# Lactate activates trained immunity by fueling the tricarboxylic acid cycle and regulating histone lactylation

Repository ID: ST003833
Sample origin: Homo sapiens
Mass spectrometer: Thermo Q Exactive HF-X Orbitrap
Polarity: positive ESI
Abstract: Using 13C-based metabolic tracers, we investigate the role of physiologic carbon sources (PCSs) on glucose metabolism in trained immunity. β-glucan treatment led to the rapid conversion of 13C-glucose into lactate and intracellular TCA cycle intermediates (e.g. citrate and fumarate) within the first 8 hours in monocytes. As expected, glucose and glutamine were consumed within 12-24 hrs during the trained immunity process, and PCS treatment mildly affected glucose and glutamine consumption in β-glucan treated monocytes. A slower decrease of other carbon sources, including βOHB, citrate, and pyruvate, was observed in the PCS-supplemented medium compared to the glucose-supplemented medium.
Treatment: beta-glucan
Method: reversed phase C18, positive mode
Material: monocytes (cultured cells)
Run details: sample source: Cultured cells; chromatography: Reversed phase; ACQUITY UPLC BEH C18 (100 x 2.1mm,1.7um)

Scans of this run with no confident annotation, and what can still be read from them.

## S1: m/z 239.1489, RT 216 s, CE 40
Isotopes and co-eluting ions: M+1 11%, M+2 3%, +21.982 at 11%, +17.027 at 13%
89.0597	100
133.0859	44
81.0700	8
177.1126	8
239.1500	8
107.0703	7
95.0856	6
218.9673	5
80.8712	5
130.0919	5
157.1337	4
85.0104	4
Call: Likely pentaethylene glycol, OCCOCCOCCOCCOCCO or a close isomer (C10H22O6, [M+H]+). Likely class: Organooxygen compounds.
Possible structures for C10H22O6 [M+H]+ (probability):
- pentaethylene glycol, OCCOCCOCCOCCOCCO 44%
- not listed 56%
Peak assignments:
- 81.0700: C6H9+
- 89.0597: C4H9O2+
- 95.0856: C7H11+
- 107.0703: C4H11O3+
- 133.0859: C6H13O3+
- 177.1126: C8H17O4+ (loss of C2H6O2)
- 239.1500: C10H23O6+ precursor

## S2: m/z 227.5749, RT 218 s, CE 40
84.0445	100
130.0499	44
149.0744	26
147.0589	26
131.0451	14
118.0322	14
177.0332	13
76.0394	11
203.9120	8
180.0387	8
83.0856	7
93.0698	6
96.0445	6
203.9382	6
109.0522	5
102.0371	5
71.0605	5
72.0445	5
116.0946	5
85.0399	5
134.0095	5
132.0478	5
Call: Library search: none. No formula scored well. The spectrum may be mixed.

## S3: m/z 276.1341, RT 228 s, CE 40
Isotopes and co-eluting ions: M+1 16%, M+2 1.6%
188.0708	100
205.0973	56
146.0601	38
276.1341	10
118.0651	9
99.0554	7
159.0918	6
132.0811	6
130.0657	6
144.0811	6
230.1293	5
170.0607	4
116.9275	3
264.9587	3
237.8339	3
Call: Likely Alanyl-tryptophan, CC(N)C(=O)NC(Cc1c[nH]c2ccccc12)C(=O)O or a close isomer (C14H17N3O3, [M+H]+). Likely class: Carboxylic acids and derivatives.
Possible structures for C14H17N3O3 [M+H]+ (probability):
- Alanyl-tryptophan, CC(N)C(=O)NC(Cc1c[nH]c2ccccc12)C(=O)O 72%
- not listed 28%
Peak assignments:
- 99.0554: C4H7N2O+
- 118.0651: C8H8N+
- 130.0657: C9H8N+
- 132.0811: C9H10N+
- 144.0811: C10H10N+
- 146.0601: C9H8NO+
- 159.0918: C10H11N2+
- 188.0708: C11H10NO2+ (loss of C3H8N2O)
- 205.0973: C11H13N2O2+ (loss of C3H5NO)
- 230.1293: C13H16N3O+ (loss of CH2O2)
- 276.1341: C14H18N3O3+ precursor
